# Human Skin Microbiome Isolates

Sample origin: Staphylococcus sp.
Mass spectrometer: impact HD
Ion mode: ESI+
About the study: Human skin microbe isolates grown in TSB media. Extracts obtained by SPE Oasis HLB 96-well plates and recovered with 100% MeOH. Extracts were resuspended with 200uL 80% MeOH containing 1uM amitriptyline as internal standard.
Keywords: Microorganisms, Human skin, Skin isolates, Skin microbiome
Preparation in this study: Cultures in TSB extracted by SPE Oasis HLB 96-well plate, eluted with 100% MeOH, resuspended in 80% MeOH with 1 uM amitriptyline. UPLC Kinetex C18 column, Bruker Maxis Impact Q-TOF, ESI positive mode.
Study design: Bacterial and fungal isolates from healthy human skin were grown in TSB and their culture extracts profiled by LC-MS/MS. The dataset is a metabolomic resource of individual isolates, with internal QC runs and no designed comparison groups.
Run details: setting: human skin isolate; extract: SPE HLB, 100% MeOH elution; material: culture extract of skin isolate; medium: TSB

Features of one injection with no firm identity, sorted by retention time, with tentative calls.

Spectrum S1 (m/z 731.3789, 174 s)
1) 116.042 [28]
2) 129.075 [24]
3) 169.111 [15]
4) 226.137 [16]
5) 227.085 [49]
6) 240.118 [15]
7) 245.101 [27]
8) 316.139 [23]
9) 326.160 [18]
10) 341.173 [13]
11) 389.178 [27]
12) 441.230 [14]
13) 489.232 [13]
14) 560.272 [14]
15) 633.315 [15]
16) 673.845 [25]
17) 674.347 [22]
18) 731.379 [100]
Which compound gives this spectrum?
No confident match or formula.

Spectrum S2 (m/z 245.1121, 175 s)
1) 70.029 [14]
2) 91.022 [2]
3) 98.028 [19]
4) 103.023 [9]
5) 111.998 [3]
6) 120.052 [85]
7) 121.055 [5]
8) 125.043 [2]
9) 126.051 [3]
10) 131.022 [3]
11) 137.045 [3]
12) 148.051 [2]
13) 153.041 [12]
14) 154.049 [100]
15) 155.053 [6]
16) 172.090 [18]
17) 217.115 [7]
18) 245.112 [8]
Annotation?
Neutral losses: C3H9NO2 to 154.049. Low-mass fragments fit 154.049 C7H8NO3+, 70.029 C3H4NO+.

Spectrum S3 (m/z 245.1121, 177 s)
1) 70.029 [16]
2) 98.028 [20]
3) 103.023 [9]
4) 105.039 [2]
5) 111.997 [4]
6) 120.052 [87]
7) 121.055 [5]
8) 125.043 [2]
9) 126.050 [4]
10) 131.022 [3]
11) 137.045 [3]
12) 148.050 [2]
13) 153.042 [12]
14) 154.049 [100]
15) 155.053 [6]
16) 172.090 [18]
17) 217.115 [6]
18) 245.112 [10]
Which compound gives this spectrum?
Neutral losses: C3H9NO2 to 154.049. Low-mass fragments fit 154.049 C7H8NO3+, 70.029 C3H4NO+.

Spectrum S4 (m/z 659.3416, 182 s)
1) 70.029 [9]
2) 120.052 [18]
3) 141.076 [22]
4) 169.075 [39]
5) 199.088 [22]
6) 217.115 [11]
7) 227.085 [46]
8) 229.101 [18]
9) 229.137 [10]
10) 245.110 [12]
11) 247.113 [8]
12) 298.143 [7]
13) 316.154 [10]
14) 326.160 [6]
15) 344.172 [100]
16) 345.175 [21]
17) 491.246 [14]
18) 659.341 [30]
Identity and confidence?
Ion formula probably C32H47N6O9+. The call may need more than this one scan. Estimated probability 0.74.
Fragment ions: m/z 70.029 C3H4NO+ | m/z 141.076 C5H9N4O+ | m/z 227.085 C18H11+ | m/z 229.101 C18H13+ | m/z 245.110 C5H17N4O7+ | m/z 316.154 C18H22NO4+ | m/z 344.172 C17H22N5O3+ | m/z 491.246 C19H35N6O9+ | m/z 659.341 C32H47N6O9+ (precursor)
Chance of each structure for C32H46N6O9 [M+H]+: 0.15 CC(N)C(=O)N1CCCC1C(=O)NC(Cc1ccccc1)C(=O)N1CCCC1C(=O)NC(CCC(=O)O)C(=O)NC(C(=O)O)C(C)C (in silico) | 0.85 none of these

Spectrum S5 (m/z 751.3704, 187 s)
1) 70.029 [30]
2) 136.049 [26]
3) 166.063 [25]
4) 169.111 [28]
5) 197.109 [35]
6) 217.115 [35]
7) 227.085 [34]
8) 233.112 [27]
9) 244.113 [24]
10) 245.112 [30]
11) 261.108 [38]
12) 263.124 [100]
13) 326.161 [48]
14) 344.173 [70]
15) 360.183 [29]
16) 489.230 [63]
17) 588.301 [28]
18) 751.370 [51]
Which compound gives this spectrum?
Low-mass fragments fit 70.029 C3H4NO+.

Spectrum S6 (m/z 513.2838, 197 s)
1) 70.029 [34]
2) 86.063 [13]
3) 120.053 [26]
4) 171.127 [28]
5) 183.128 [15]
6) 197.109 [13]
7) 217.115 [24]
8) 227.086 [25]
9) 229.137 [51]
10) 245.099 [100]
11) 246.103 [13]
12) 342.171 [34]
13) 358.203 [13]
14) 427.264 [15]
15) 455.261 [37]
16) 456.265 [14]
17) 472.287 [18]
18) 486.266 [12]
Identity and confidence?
Low-mass fragments fit 70.029 C3H4NO+.

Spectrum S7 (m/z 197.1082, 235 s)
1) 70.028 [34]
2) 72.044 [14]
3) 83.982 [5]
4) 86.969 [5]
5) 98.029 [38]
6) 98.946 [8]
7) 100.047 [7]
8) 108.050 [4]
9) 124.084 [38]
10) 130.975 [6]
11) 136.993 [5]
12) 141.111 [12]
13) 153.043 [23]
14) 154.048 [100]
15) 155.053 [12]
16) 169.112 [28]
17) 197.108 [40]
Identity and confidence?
Unassigned.

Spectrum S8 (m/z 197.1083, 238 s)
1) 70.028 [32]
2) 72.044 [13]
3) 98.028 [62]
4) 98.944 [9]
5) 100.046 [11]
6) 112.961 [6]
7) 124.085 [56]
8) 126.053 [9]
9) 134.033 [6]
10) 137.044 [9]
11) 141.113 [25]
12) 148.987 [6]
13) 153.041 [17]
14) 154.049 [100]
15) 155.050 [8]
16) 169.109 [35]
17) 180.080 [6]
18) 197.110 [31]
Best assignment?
No annotation.
